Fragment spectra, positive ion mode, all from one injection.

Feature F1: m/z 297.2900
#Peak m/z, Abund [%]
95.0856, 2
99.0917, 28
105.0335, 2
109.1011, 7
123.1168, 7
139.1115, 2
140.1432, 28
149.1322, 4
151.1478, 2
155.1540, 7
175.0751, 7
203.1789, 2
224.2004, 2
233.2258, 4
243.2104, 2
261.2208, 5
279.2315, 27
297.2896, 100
Ion C18H37N2O+, likely [M+H]+ of C18H36N2O; structure open. (p = 0.82). Retention 680 s.
Ranked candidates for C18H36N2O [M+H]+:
  N-(2,2,6,6-tetramethylpiperidin-4-yl)nonanamide, CCCCCCCCC(=O)NC1CC(C)(C)NC(C)(C)C1, p=0.16
  CC1(C)CC(OC2CC(C)(C)NC(C)(C)C2)CC(C)(C)N1, p=0.14
  CC1(C)CCCC(C)(C)N1N1C(C)(C)CC(O)CC1(C)C, p=0.10
  something else, p=0.60
Assigned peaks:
  297.2896 precursor
  233.2258 C17H29+
  224.2004 C14H26NO+
  155.1540 C9H19N2+
  151.1478 C11H19+
  149.1322 C11H17+
  140.1432 C9H18N+
  139.1115 C9H15O+
  123.1168 C9H15+
  109.1011 C8H13+
  99.0917 C5H11N2+
  95.0856 C7H11+

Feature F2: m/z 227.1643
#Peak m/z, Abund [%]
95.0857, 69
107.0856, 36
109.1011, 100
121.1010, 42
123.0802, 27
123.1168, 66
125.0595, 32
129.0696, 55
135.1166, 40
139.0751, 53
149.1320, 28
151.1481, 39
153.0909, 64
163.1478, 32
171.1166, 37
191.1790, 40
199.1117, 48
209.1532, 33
Ion C13H23O3+, likely [M+H]+ of C13H22O3; structure open. (p = 0.89). Retention 679 s.
Assigned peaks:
  209.1532 C13H21O2+
  163.1478 C12H19+
  153.0909 C9H13O2+
  151.1481 C11H19+
  149.1320 C11H17+
  139.0751 C8H11O2+
  135.1166 C10H15+
  129.0696 C10H9+
  125.0595 C7H9O2+
  123.1168 C9H15+
  123.0802 C8H11O+
  121.1010 C9H13+
  109.1011 C8H13+
  107.0856 C8H11+
  95.0857 C7H11+

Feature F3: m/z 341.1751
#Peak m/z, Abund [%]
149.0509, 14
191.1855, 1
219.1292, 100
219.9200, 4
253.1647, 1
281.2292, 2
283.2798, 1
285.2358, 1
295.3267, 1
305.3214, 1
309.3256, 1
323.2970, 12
Composition C21H25O4+; not identified further. This scan alone may not settle the call. Much of the strong signal is not assigned to this ion. Retention 736 s.

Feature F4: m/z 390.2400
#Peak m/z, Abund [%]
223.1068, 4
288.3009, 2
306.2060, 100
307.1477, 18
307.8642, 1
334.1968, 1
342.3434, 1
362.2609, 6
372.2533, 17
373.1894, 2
Ion formula probably C21H32N3O4+. This scan alone may not settle the call. (p = 0.74). Retention 726 s.
Assigned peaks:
  306.2060 C18H28NO3+

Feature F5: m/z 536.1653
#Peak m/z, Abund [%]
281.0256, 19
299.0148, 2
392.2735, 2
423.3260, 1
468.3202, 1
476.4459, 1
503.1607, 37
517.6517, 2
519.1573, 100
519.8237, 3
Likely siloxane background ion. This scan alone may not settle the call. (p = 0.93). Retention 656 s.

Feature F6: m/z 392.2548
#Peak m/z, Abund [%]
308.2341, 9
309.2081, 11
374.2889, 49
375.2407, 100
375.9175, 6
Composition C21H34N3O4+; not identified further. This scan alone may not settle the call. Much of the strong signal is not assigned to this ion. Retention 658 s.

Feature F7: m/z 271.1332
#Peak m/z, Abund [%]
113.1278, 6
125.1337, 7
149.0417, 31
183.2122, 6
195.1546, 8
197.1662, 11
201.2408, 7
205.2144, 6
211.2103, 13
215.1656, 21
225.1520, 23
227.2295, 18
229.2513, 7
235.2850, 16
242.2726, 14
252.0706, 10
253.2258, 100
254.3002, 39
Composition C17H19O3+; not identified further. This scan alone may not settle the call. Retention 722 s.

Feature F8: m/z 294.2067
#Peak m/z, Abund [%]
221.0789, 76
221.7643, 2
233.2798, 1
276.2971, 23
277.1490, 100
Composition C17H28NO3+; not identified further. This scan alone may not settle the call. Much of the strong signal is not assigned to this ion. Retention 769 s.

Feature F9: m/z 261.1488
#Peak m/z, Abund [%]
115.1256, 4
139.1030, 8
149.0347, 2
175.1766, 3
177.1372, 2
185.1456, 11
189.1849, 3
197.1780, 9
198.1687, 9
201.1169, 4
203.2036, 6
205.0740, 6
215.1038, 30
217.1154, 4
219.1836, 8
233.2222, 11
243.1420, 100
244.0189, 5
Composition C16H21O3+; not identified further. This scan alone may not settle the call. Retention 627 s.

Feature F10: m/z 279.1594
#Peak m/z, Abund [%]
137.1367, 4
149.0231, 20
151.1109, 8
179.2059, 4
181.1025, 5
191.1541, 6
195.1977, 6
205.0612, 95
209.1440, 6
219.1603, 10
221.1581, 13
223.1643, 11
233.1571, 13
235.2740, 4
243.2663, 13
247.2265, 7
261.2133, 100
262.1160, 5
Composition C16H23O4+; not identified further. This scan alone may not settle the call. Much of the strong signal is not assigned to this ion. Retention 645 s.

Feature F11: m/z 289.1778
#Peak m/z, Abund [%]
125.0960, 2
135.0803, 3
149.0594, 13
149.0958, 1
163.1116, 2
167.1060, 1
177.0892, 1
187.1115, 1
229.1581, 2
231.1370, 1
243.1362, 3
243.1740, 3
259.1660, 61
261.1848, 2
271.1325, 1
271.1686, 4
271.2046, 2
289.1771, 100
Ion formula probably C18H25O3+. This scan alone may not settle the call. Retention 617 s.

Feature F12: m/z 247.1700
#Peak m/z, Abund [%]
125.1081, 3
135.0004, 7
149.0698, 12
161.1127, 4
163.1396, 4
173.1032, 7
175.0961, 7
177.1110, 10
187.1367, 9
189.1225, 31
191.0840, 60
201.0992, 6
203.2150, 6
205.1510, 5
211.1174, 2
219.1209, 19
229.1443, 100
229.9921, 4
Composition C16H23O2+; not identified further. This scan alone may not settle the call. Much of the strong signal is not assigned to this ion. Retention 644 s.

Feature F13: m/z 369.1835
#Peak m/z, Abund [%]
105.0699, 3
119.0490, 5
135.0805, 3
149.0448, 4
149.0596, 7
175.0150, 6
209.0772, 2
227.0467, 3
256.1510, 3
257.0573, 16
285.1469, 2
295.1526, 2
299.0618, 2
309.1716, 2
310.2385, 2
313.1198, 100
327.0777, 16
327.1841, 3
Ion formula probably C21H25N2O4+. This scan alone may not settle the call. (p = 0.70). Retention 704 s.
Assigned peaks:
  313.1198 C17H17N2O4+
  257.0573 C13H9N2O4+
  149.0596 C9H9O2+
  119.0490 C8H7O+

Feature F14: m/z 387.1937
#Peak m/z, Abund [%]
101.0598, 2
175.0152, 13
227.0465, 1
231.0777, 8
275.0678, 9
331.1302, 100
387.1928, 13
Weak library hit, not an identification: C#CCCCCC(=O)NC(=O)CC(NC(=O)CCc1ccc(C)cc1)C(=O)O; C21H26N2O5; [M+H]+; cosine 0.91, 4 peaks. Tentative formulas, best first: C18H31N2O5S+ (score 0.15, explains 100%). Mass differences fit C4H8 to 331.1302. Retention 672 s.

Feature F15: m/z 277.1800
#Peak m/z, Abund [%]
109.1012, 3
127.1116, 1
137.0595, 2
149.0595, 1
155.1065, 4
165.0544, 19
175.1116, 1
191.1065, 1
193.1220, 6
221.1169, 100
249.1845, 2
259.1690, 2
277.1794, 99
Ion C17H25O3+, likely [M+H]+ of C17H24O3; structure open. (p = 0.82). Retention 670 s.
Assigned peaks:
  277.1794 precursor
  221.1169 C13H17O3+
  193.1220 C12H17O2+
  165.0544 C9H9O3+

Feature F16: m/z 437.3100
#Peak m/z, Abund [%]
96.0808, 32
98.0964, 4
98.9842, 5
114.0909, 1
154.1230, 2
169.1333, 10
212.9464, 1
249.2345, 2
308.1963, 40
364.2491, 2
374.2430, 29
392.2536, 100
Ion formula probably C23H41N4O4+. (p = 0.54). Retention 724 s.
Assigned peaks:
  392.2536 C21H34N3O4+
  374.2430 C21H32N3O3+
  308.1963 C16H26N3O3+
  169.1333 C9H17N2O+
  96.0808 C6H10N+

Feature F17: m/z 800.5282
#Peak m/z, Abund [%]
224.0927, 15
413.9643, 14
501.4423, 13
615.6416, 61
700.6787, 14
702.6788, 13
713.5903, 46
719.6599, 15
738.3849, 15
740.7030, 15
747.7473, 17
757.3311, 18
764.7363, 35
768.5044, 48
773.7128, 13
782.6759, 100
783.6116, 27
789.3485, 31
Composition C42H70N7O8+; not identified further. Another ion of the same compound would help confirm this. Much of the strong signal is not assigned to this ion. Retention 662 s.

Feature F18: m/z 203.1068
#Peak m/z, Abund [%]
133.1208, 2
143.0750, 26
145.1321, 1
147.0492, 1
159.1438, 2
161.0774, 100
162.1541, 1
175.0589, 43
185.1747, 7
Composition C13H15O2+; not identified further. This scan alone may not settle the call. Much of the strong signal is not assigned to this ion. Retention 761 s.

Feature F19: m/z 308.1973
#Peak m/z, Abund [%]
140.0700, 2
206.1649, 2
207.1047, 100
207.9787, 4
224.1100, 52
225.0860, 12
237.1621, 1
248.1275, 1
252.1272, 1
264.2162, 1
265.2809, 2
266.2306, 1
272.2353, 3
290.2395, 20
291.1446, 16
Ion C16H26N3O3+, likely [M+H]+ of C16H25N3O3; structure open. This scan alone may not settle the call. (p = 0.71). Retention 713 s.

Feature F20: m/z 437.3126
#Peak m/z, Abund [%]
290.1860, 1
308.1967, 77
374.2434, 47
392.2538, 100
Ion formula probably C23H41N4O4+. (p = 0.54). Retention 659 s.
Assigned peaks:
  392.2538 C21H34N3O4+
  374.2434 C21H32N3O3+
  308.1967 C16H26N3O3+

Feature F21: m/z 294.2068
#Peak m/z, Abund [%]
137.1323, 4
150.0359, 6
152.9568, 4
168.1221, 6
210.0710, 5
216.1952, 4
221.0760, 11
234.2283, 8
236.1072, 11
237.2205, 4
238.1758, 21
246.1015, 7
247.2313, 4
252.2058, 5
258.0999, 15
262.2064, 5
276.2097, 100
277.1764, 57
Composition C17H28NO3+; not identified further. This scan alone may not settle the call. Much of the strong signal is not assigned to this ion. Retention 704 s.

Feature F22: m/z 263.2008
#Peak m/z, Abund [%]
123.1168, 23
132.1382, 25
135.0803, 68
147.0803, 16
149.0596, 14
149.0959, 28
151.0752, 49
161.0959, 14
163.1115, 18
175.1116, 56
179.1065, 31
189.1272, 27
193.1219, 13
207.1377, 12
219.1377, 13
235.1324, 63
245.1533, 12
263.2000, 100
Ion formula probably C17H27O2+. (p = 0.89). Retention 730 s.
Assigned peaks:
  263.2000 precursor
  219.1377 C14H19O2+
  207.1377 C13H19O2+
  193.1219 C12H17O2+
  189.1272 C13H17O+
  179.1065 C11H15O2+
  175.1116 C12H15O+
  163.1115 C11H15O+
  161.0959 C11H13O+
  151.0752 C9H11O2+
  149.0959 C10H13O+
  149.0596 C9H9O2+
  147.0803 C10H11O+
  135.0803 C9H11O+
  123.1168 C9H15+

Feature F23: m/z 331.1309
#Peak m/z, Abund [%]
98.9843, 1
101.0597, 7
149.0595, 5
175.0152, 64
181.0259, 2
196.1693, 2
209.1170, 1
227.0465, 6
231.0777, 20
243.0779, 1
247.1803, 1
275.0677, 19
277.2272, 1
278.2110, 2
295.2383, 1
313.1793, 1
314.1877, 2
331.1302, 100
Ion formula probably C15H24O6P+. (p = 0.50). Retention 635 s.
Ranked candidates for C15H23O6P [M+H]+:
  CCCCOP(=O)(OCC1(CO)COC1)Oc1ccccc1 (in silico), p=0.15
  something else, p=0.85
Assigned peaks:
  331.1302 precursor
  275.0677 C11H16O6P+
  231.0777 C10H16O4P+
  227.0465 C10H12O4P+
  175.0152 C6H8O4P+
  149.0595 C9H9O2+
  101.0597 C5H9O2+

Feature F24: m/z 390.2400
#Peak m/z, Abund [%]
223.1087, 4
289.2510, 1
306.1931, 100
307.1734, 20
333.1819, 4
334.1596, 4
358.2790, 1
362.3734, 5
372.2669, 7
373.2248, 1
Ion formula probably C21H32N3O4+. This scan alone may not settle the call. (p = 0.68). Retention 666 s.

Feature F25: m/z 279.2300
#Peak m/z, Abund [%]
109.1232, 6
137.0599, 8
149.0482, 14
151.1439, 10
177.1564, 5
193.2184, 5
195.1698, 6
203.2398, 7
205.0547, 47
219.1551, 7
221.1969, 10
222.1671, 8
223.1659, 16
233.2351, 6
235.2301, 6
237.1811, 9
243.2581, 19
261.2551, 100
Composition C18H31O2+; not identified further. This scan alone may not settle the call. Much of the strong signal is not assigned to this ion. Retention 707 s.

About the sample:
Species: Homo sapiens
MS platform: LTQ Orbitrap Velos
This injection: treatment: icMERS-CoV infection; time: 24 h; method: lipidomics LC-MS/MS, HSST3 column, positive mode; material: primary lung fibroblasts
Study: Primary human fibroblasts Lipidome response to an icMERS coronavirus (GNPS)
